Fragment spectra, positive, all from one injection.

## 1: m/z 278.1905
91.054, 26 [C7H7+ (C13H17N lost)] | 103.055, 16 [C8H7+ (C12H17N lost)]
105.070, 38 [C8H9+ (C12H15N lost)] | 115.055, 14
117.068, 31 | 149.023, 100
178.078, 29 | 191.085, 50 [C15H11+ (C5H13N lost)]
203.084, 29 | 204.092, 16
205.099, 16 [C16H13+ (C4H11N lost)] | 206.107, 23
233.132, 17 [C18H17+ (C2H7N lost)] | 278.189, 15 [C20H24N+ precursor]
Result: Ion formula C20H24N+; adduct and structure open. Estimated probability 1.00. Elutes at 8.0 min.

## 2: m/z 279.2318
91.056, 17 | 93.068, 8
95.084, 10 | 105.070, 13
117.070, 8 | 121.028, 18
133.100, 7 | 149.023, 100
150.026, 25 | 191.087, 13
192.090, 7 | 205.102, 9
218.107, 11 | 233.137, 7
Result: Tentative composition C18H31O2+. Some main peaks are unassigned, so the spectrum may be mixed. Elutes at 7.1 min.

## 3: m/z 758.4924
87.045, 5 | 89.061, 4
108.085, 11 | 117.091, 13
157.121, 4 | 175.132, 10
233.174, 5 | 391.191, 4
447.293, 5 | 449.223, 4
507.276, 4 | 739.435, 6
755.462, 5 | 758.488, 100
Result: Small ions: 87.045 C4H7O2+. Formula: undetermined. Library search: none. Elutes at 8.2 min.

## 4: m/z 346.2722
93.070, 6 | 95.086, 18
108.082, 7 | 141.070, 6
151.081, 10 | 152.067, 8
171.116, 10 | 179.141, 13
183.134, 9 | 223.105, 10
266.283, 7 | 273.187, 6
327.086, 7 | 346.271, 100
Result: Tentative composition C20H37NNaO2+. This scan alone may not settle the call. Elutes at 7.2 min.

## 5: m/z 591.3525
116.071, 6 [C5H10NO2+] | 120.083, 3
188.144, 50 [C13H18N+] | 189.146, 9
222.128, 75 [C16H16N+] | 223.131, 14
229.153, 4 [C11H21N2O3+] | 250.122, 3
335.211, 100 [C22H27N2O+] | 336.213, 34
363.205, 41 [C23H27N2O2+] | 364.208, 11
476.288, 6 [C29H38N3O3+ (C5H9NO2 lost)] | 589.378, 5
Result: Tentative composition C34H47N4O5+. Estimated probability 0.63. Elutes at 6.3 min.

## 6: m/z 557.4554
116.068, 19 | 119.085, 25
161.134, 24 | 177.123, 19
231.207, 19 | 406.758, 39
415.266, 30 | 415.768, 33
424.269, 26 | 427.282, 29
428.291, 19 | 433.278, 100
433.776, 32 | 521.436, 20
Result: Tentative composition C36H61O4+. This scan alone may not settle the call. Some main peaks are unassigned, so the spectrum may be mixed. Elutes at 6.6 min.

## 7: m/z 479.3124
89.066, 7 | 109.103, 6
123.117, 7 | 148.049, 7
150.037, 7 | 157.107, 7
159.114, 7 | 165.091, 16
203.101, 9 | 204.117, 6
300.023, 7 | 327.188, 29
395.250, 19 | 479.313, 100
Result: Tentative composition C29H44NaO4+. This scan alone may not settle the call. Elutes at 7.6 min.

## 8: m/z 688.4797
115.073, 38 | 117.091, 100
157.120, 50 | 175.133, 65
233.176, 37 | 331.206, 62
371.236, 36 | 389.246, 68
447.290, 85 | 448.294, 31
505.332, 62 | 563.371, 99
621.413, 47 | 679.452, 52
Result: Tentative composition C33H70NO13+. This spectrum alone may not be enough to confirm it. Elutes at 8.9 min.

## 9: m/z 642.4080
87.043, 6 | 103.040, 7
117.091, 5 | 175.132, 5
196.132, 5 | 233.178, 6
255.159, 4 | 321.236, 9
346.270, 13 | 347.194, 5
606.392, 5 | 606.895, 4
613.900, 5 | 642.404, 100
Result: Small ions: 87.043 C4H7O2+. Formula: undetermined. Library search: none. Elutes at 7.4 min.

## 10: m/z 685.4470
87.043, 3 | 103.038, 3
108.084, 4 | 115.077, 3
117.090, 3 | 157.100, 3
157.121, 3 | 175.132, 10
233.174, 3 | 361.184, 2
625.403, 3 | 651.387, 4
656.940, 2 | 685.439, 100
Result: Small ions: 103.038 C4H7O3+, 87.043 C4H7O2+. Formula: undetermined. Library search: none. Elutes at 8.1 min.

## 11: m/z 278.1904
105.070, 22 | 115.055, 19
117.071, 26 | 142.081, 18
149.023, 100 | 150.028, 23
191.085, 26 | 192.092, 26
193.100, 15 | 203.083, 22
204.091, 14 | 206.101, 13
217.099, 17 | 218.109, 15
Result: Ion formula C20H24N+; adduct and structure open. Some main peaks are unassigned, so the spectrum may be mixed. Elutes at 7.3 min.

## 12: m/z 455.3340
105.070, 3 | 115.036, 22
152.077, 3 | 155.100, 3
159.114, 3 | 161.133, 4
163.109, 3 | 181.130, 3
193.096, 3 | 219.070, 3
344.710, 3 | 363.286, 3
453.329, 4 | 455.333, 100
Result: Tentative composition C24H48NaO6+. This scan alone may not settle the call. Elutes at 7.3 min.

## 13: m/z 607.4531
131.072, 3 | 293.209, 5
311.257, 2 | 321.239, 5 [C18H34NaO3+]
322.236, 3 | 337.236, 45
338.239, 13 | 339.241, 3
569.352, 5 | 569.858, 3
605.366, 5 | 605.418, 2
605.868, 4 | 607.453, 100 [C34H64NaO7+ precursor]
Result: Tentative composition C34H64NaO7+. Elutes at 7.4 min.

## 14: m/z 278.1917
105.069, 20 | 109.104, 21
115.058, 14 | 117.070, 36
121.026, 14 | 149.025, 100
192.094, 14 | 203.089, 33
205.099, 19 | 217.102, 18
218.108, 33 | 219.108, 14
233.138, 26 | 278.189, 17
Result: Tentative composition C20H24N+. Some main peaks are unassigned, so the spectrum may be mixed. Elutes at 8.0 min.

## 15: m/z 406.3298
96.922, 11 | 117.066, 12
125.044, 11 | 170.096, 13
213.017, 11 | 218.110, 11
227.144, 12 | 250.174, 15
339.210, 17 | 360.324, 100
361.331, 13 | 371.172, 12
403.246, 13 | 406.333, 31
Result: Tentative composition C25H44NO3+. Elutes at 8.5 min.

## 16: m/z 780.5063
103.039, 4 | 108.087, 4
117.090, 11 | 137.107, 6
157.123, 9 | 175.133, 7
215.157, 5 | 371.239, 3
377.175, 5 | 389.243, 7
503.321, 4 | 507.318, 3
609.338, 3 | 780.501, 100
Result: Small ions: 157.123 C9H17O2+, 137.107 C8H13N2+, 103.039 C4H7O3+. Formula: undetermined. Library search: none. Elutes at 8.2 min.

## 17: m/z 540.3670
105.073, 25 | 107.089, 21
120.080, 71 [C8H10N+] | 145.103, 22
166.086, 100 [C9H12NO2+] | 185.129, 26
215.177, 26 | 248.129, 20 [C14H18NO3+]
321.261, 43 [C17H37O5+] | 339.262, 34
340.270, 21 | 504.344, 38 [C33H46NO3+ (2 H2O lost)]
537.301, 23 | 538.306, 20
Result: Likely Phe-DCA, CC(CCC(=O)NC(Cc1ccccc1)C(=O)O)C1CCC2C3CCC4CC(O)CCC4(C)C3CC(O)C12C or a close isomer (C33H49NO5, [M+H]+). Estimated probability 0.74. Elutes at 6.4 min.
Chance of each structure for C33H49NO5 [M+H]+: Phenylalanine conjugated chenodeoxycholic acid, CC(CCC(=O)NC(Cc1ccccc1)C(=O)O)C1CCC2C3C(O)CC4CC(O)CCC4(C)C3CCC12C: 0.19; Phe-DCA, CC(CCC(=O)NC(Cc1ccccc1)C(=O)O)C1CCC2C3CCC4CC(O)CCC4(C)C3CC(O)C12C: 0.06; CC(CCC(=O)NC(CC(=O)O)c1ccccc1)C1CCC2C3C(O)CC4CC(O)CCC4(C)C3CCC12C: 0.04; not listed: 0.71

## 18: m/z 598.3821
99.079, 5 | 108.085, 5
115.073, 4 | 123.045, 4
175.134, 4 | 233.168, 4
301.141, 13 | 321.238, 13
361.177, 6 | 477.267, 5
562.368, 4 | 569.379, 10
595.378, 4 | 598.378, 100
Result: Small ions: 123.045 C7H7O2+. Formula: undetermined. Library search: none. Elutes at 7.5 min.

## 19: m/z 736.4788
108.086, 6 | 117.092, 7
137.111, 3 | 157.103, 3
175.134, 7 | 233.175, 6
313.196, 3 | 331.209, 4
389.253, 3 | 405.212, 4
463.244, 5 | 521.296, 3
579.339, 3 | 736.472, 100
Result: Small ions: 117.092 C6H13O2+. Formula: undetermined. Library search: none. Elutes at 8.3 min.

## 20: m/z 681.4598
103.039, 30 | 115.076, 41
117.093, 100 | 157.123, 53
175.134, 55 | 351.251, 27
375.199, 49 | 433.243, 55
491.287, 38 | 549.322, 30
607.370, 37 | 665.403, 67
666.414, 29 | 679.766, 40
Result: Small ions: 157.123 C9H17O2+, 115.076 C6H11O2+, 103.039 C4H7O3+. Formula: undetermined. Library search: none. Elutes at 8.4 min.

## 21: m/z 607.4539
165.091, 5 [C10H13O2+] | 293.208, 8
311.248, 4 | 321.242, 20
331.204, 7 | 337.234, 55
338.238, 12 | 355.219, 4
405.215, 7 | 569.350, 6
605.362, 16 | 605.429, 5
605.863, 8 | 607.452, 100 [C34H64NaO7+ precursor]
Result: Tentative composition C34H64NaO7+. Estimated probability 0.56. Elutes at 7.4 min.

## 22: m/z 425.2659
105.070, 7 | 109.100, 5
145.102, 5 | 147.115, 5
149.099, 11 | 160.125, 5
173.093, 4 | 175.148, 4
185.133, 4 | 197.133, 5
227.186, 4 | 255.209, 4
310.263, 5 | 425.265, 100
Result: Tentative composition C25H38NaO4+. This scan alone may not settle the call. Elutes at 6.8 min.

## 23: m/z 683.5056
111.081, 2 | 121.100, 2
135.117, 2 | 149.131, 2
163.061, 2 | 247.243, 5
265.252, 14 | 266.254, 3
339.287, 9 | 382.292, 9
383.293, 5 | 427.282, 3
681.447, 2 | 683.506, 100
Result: Small ions: 135.117 C10H15+, 111.081 C7H11O+. Formula: undetermined. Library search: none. Elutes at 6.7 min.

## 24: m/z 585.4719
95.084, 9 | 109.100, 10 [C8H13+]
123.116, 10 [C9H15+] | 133.100, 9 [C10H13+]
161.134, 10 | 217.198, 11
235.206, 12 [C16H27O+] | 261.223, 18 [C18H29O+]
279.232, 100 [C18H31O2+] | 280.236, 28
297.242, 11 [C18H33O3+] | 547.341, 9
583.357, 15 | 583.855, 13
Result: Tentative composition C34H65O7+. Elutes at 7.4 min.

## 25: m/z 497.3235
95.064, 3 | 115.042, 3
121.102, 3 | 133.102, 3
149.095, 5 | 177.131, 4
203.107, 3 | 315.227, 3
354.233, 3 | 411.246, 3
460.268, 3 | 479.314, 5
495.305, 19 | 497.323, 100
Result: Losses from the precursor: H2O to 479.314. Small ions: 133.102 C10H13+. Ranked ion formulas (unconfirmed): C26H45N2O7+ (72% of fragment height). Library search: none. Elutes at 6.8 min.

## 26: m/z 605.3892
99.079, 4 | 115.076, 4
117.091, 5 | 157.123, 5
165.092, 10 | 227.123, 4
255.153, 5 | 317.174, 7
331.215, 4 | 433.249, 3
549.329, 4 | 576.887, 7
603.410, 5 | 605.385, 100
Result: Losses from the precursor: C4H8 to 549.329. Formula: undetermined. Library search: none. Elutes at 7.7 min.

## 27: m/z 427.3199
123.083, 8 | 123.117, 7 [C9H15+]
133.101, 5 [C10H13+] | 135.117, 7 [C10H15+]
149.096, 33 [C10H13O+] | 151.076, 100 [C9H11O2+]
152.079, 13 | 165.089, 5
177.090, 6 [C11H13O2+] | 191.107, 37 [C12H15O2+]
191.180, 5 [C14H23+] | 192.110, 6
205.122, 12 [C13H17O2+] | 324.325, 11
Result: Tentative composition C28H43O3+. Likely class: Prenol lipids. Estimated probability 0.82. Elutes at 7.2 min.
Chance of each structure for C28H42O3 [M+H]+: 13'-Hydroxy-gamma-tocotrienol, CC(=CCCC(C)=CCCC(C)=CCCC1(C)CCc2cc(O)c(C)c(C)c2O1)CO: 0.29; not listed: 0.71

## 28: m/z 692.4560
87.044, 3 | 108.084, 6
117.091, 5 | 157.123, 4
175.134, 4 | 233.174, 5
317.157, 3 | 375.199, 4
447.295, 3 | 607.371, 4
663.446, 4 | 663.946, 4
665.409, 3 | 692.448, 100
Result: Small ions: 157.123 C9H17O2+, 87.044 C4H7O2+. Formula: undetermined. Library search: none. Elutes at 8.3 min.

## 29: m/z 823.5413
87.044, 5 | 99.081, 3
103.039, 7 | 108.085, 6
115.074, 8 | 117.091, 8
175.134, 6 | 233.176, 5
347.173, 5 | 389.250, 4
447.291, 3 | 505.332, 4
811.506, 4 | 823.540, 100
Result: Small ions: 103.039 C4H7O3+, 99.081 C6H11O+, 87.044 C4H7O2+. Formula: undetermined. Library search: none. Elutes at 8.8 min.

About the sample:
Organism: Mus musculus
Acquired on: maXis
Study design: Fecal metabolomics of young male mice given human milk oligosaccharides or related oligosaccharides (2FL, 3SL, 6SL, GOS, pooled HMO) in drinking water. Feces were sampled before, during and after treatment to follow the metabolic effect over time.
Material: feces
Treatment stage: Post-treatment
Time: day after treatment: d17
Method: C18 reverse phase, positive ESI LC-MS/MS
Treatment: drinking water only (control)
Accession: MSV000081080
